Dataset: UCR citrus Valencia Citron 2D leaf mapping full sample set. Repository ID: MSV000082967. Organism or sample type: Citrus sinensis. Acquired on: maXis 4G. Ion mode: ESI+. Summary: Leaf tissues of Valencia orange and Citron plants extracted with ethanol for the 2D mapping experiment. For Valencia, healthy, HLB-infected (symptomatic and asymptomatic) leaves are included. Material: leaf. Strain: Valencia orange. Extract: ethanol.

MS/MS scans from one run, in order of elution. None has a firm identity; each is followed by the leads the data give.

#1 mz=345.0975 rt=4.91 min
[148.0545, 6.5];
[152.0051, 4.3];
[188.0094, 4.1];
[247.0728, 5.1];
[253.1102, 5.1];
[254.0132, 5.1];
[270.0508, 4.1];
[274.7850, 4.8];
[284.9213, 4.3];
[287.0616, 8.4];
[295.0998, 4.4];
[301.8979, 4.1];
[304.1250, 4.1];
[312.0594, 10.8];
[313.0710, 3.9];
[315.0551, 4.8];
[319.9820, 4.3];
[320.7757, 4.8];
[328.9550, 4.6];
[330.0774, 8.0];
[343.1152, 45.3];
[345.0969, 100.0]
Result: Tentative composition C18H17O7+.

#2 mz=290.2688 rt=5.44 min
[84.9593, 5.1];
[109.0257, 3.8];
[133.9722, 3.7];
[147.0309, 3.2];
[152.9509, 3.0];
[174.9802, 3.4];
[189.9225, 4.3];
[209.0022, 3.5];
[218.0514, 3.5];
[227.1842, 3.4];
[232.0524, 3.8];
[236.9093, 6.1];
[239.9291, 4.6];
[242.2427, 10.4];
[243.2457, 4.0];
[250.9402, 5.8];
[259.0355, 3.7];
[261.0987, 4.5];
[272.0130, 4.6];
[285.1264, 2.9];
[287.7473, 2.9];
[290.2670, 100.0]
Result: Tentative composition C16H36NO3+. This scan alone may not settle the call.

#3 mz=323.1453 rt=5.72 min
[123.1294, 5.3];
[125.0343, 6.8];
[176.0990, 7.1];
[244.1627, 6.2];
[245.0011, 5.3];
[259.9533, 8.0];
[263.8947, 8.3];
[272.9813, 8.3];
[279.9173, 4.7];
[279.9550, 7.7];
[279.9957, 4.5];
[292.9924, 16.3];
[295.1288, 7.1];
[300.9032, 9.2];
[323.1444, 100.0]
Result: The ion is C15H24NaO6+. Another ion of the same compound would help confirm this.

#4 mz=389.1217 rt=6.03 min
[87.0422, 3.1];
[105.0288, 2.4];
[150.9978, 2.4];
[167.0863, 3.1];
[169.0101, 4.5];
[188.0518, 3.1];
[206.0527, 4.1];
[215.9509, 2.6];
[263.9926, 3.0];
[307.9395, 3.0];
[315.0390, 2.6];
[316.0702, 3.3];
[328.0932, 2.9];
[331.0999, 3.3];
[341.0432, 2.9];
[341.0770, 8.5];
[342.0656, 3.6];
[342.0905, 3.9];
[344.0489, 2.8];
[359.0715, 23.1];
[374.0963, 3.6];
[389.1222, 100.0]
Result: The ion is C20H21O8+. This scan alone may not settle the call.

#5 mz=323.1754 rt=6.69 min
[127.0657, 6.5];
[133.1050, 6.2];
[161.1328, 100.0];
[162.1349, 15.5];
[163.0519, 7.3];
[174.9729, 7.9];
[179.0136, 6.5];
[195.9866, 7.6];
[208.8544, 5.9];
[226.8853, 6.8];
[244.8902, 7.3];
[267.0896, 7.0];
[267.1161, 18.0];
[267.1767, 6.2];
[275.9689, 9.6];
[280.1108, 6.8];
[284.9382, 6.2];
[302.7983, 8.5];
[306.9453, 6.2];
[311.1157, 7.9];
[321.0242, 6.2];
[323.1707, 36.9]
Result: Ion C20H23N2O2+, likely [M+H]+ of C20H22N2O2; structure open. Estimated probability 0.70.
Peak assignments: 161.1328 C12H17+ | 323.1707 precursor

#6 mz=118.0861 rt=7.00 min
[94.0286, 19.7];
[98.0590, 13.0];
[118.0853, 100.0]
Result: The ion is C5H12NO2+. This scan alone may not settle the call.

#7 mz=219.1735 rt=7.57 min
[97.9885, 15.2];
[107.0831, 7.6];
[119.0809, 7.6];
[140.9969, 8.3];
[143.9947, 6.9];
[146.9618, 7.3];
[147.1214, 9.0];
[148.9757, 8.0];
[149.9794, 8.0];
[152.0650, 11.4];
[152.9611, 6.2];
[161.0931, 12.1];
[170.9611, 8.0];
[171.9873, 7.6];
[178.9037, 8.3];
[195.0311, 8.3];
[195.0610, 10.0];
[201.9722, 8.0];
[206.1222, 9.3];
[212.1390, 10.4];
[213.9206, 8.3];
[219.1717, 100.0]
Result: Tentative composition C15H23O+. This scan alone may not settle the call.

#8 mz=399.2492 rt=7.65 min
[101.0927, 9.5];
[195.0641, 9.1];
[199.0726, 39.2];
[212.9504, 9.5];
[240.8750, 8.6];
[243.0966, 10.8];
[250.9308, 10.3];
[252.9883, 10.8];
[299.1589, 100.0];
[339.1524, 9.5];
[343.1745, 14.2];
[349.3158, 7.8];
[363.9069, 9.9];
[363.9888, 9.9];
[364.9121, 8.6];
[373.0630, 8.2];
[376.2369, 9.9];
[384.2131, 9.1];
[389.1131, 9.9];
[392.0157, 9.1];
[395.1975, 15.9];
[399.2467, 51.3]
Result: Tentatively Tri(butoxyethyl)phosphate, CCCCOCCOP(=O)(OCCOCCCC)OCCOCCCC or a related isomer (C18H39O7P, [M+H]+). Class: Organic phosphoric acids and derivatives. Estimated probability 0.56.
Chance of each structure for C18H39O7P [M+H]+: 51% Tri(butoxyethyl)phosphate, CCCCOCCOP(=O)(OCCOCCCC)OCCOCCCC | 5% tris[1-(2-methylpropoxy)ethyl] phosphate, CC(C)COC(C)OP(=O)(OC(C)OCC(C)C)OC(C)OCC(C)C | 44% none of these
Peak assignments: 199.0726 C6H16O5P+ | 243.0966 C8H20O6P+ | 299.1589 C12H28O6P+ | 399.2467 precursor

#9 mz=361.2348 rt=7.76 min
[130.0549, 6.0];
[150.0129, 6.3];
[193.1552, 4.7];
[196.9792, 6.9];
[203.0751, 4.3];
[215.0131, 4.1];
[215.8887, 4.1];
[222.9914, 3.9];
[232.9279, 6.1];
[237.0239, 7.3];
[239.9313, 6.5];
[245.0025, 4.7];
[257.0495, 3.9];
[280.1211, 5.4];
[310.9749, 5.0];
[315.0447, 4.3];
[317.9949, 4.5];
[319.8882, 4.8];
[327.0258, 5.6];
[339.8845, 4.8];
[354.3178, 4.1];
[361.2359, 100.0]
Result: Tentative composition C20H34NaO4+. This scan alone may not settle the call.

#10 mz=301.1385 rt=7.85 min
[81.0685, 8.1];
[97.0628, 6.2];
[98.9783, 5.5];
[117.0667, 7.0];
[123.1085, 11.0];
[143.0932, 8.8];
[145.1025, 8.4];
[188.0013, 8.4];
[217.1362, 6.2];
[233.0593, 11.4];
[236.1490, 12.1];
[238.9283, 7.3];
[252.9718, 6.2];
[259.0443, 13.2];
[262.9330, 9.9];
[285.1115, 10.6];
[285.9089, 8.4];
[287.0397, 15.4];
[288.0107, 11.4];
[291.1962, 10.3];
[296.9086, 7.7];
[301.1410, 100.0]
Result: Tentative composition C16H22NaO4+. This scan alone may not settle the call.

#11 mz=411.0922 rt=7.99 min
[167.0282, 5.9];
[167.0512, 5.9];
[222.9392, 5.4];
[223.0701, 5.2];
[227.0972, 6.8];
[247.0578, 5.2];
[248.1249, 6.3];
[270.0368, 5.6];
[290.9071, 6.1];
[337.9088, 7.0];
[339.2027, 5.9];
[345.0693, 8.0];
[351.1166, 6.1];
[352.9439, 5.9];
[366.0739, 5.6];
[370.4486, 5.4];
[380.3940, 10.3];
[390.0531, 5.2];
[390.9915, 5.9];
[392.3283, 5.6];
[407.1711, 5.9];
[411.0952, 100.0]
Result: Tentative composition C22H16N2NaO5+. This scan alone may not settle the call.

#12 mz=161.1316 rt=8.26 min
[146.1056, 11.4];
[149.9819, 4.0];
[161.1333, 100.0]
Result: Tentative composition C12H17+. Possibly formed in the source.

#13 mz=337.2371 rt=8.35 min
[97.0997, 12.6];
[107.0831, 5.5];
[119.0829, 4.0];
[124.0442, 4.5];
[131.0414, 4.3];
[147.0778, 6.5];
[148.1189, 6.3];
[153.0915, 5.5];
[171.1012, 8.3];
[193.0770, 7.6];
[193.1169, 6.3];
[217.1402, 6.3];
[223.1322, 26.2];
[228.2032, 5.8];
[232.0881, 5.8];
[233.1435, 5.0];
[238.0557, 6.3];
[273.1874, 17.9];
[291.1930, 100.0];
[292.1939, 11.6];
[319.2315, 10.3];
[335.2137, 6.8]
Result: The ion is C20H33O4+. This scan alone may not settle the call. Estimated probability 0.91.
Peak assignments: 97.0997 C7H13+ | 153.0915 C9H13O2+ | 171.1012 C9H15O3+ | 223.1322 C13H19O3+ | 291.1930 C18H27O3+ (C2H6O lost)

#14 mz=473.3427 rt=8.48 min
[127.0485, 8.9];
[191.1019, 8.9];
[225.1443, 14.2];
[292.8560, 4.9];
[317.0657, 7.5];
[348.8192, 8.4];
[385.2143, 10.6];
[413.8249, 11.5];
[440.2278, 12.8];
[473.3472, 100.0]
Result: The ion is C24H50NaO7+. Another ion of the same compound would help confirm this.

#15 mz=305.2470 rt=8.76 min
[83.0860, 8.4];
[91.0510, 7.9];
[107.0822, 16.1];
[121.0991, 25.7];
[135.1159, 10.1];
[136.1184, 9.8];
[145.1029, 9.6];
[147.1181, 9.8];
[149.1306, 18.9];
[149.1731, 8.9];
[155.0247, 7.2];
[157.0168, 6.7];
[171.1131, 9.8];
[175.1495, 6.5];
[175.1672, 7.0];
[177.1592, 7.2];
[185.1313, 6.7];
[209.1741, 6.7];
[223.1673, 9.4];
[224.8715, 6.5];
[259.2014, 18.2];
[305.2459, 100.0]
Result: Tentative composition C20H33O2+. This scan alone may not settle the call.

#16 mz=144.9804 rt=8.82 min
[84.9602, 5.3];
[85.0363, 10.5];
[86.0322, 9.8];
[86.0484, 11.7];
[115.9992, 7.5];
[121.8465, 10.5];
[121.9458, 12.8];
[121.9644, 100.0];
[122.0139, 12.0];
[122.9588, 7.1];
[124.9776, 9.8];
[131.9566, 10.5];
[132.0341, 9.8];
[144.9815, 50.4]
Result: Tentative composition C2H7ClO3P+. This scan alone may not settle the call. Much of the strong signal is not assigned to this ion.

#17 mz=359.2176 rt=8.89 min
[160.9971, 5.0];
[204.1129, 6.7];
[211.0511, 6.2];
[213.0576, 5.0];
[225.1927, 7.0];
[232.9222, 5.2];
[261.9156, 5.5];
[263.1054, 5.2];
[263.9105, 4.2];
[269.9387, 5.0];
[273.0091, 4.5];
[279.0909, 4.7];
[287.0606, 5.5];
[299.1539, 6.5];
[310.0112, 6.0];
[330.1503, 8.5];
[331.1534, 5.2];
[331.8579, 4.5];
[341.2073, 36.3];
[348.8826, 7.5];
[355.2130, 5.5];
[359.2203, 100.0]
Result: The ion is C20H32NaO4+. This scan alone may not settle the call.

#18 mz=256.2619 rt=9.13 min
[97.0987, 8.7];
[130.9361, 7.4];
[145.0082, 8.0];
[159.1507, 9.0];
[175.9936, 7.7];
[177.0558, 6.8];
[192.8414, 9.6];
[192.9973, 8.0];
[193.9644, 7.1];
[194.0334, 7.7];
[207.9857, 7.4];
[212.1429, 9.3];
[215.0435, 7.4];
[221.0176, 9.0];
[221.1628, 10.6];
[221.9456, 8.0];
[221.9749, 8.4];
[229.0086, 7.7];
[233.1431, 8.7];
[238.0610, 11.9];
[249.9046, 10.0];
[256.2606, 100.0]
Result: Tentative composition C16H34NO+. This scan alone may not settle the call.

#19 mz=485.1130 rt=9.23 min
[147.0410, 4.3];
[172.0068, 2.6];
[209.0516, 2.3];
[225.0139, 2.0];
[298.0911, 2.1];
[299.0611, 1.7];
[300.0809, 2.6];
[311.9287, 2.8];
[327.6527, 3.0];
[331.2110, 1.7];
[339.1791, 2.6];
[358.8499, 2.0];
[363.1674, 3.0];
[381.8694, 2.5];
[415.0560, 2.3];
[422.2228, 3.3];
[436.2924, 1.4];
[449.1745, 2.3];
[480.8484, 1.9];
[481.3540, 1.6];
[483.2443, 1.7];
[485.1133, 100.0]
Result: Tentative composition C23H21F3N2NaO3S+. Another ion of the same compound would help confirm this.

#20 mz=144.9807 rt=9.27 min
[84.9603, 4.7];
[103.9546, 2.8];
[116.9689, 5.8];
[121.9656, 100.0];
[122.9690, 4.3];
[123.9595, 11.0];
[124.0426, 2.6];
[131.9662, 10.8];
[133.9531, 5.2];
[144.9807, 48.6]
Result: Reads as inorganic or metal-containing ion. Estimated probability 0.80.

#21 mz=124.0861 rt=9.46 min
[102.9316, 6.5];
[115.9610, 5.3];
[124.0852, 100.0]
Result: Tentative composition C6H10N3+. This scan alone may not settle the call.

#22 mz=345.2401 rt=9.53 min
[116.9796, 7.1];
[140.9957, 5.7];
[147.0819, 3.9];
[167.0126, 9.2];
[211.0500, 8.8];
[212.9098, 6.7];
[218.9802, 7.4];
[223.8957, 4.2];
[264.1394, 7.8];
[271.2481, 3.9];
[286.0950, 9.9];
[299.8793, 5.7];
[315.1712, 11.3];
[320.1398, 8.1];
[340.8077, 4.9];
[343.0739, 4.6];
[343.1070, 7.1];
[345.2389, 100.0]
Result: The ion is C20H34NaO3+. Another ion of the same compound would help confirm this.
